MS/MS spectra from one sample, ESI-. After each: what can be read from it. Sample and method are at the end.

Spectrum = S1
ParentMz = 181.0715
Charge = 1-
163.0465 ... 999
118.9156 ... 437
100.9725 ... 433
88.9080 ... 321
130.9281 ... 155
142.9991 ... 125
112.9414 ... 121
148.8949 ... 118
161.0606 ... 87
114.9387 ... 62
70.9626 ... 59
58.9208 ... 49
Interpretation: Best ion formula, uncertain: C6H13O6-. A better scan would help confirm this. Some main peaks are unassigned, so the spectrum may be mixed. The spectrum may be mixed. Retention time: 70.3 min. Collision energy 35.

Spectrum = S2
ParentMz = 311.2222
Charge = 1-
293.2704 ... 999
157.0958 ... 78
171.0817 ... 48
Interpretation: Best ion formula, uncertain: C18H31O4-. A better scan would help confirm this. Some main peaks are unassigned, so the spectrum may be mixed. Retention time: 70.3 min. Collision energy 35.

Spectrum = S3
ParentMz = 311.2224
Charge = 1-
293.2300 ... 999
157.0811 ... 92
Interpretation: Best ion formula, uncertain: C18H31O4-. A better scan would help confirm this. Some main peaks are unassigned, so the spectrum may be mixed. Retention time: 70.3 min. Collision energy 35.

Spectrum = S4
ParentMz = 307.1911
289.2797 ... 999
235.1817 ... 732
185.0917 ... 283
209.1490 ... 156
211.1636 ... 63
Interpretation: Best ion formula, uncertain: C18H27O4-. Some main peaks are unassigned, so the spectrum may be mixed. Retention time: 70.4 min. Collision energy 35.

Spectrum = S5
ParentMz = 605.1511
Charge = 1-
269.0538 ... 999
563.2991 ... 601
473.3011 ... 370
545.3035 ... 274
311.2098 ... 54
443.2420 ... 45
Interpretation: Best ion formula, uncertain: C28H29O15-. A better scan would help confirm this. Some main peaks are unassigned, so the spectrum may be mixed. Retention time: 70.5 min. Collision energy 35.

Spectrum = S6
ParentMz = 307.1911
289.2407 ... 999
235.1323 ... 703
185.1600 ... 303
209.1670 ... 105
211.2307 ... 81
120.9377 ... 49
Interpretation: Best ion formula, uncertain: C18H27O4-. Some main peaks are unassigned, so the spectrum may be mixed. Retention time: 70.5 min. Collision energy 35.

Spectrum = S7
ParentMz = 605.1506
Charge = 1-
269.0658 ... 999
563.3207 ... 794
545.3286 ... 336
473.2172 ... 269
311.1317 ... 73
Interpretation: Best ion formula, uncertain: C28H29O15-. A better scan would help confirm this. Some main peaks are unassigned, so the spectrum may be mixed. Retention time: 70.5 min. Collision energy 35.

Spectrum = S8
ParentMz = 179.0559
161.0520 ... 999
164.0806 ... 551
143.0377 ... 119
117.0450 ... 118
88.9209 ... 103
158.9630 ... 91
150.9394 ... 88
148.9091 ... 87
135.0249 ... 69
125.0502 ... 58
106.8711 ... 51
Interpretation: Best ion formula, uncertain: C6H11O6-. Some main peaks are unassigned, so the spectrum may be mixed. Retention time: 70.6 min. Collision energy 35.

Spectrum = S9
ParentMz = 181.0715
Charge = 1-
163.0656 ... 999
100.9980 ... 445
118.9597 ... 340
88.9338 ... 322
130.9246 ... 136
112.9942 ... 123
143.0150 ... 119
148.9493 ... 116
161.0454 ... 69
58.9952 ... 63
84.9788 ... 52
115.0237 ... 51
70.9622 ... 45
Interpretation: Best ion formula, uncertain: C6H13O6-. Some main peaks are unassigned, so the spectrum may be mixed. Retention time: 70.6 min. Collision energy 35.

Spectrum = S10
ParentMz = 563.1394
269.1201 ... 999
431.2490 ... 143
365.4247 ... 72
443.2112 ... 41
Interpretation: Best ion formula, uncertain: C26H27O14-. A better scan would help confirm this. The spectrum may be mixed. Retention time: 70.7 min. Collision energy 35.

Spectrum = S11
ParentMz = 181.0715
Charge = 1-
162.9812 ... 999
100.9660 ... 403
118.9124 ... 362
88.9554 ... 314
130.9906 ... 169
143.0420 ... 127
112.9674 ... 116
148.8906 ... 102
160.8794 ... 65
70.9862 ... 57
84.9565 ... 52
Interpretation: Best ion formula, uncertain: C6H13O6-. A better scan would help confirm this. Some main peaks are unassigned, so the spectrum may be mixed. The spectrum may be mixed. Retention time: 70.7 min. Collision energy 35.

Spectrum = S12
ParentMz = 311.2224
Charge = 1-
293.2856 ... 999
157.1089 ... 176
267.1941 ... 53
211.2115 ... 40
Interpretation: Best ion formula, uncertain: C18H31O4-. Some main peaks are unassigned, so the spectrum may be mixed. Retention time: 70.8 min. Collision energy 35.

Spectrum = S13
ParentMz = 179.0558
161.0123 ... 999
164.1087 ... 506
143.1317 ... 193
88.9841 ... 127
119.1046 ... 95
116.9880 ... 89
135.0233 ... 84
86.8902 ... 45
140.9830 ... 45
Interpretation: Best ion formula, uncertain: C6H11O6-. Some main peaks are unassigned, so the spectrum may be mixed. The spectrum may be mixed. Retention time: 70.8 min. Collision energy 35.

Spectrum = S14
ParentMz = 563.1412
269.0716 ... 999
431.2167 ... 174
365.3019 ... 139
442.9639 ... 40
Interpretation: Composition C26H27O14-; not identified further. A better scan would help confirm this. Some main peaks are unassigned, so the spectrum may be mixed. The spectrum may be mixed. Retention time: 70.8 min. Collision energy 35.

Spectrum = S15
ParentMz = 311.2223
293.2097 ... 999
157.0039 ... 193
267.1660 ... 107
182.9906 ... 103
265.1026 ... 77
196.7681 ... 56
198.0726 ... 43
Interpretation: C18H31O4-; most likely C18H32O4 as [M-H]-. No structure assigned. Retention time: 70.8 min. Collision energy 35.

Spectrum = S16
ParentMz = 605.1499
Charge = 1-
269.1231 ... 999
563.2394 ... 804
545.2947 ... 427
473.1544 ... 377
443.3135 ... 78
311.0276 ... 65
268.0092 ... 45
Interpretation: Best ion formula, uncertain: C28H29O15-. A better scan would help confirm this. Some main peaks are unassigned, so the spectrum may be mixed. Retention time: 70.9 min. Collision energy 35.

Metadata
Listed for the study as a whole: Petroselinum crispum, blank sample
Acquired on: LTQ-FT (Thermo Fisher Scientific)
Run details: treatment: cultivation shelf grown, 15N labeled; cultivar: Paramount; tissue: shoot; organism: Petroselinum crispum
Data set: LC-MS analysis of parsley
Accession: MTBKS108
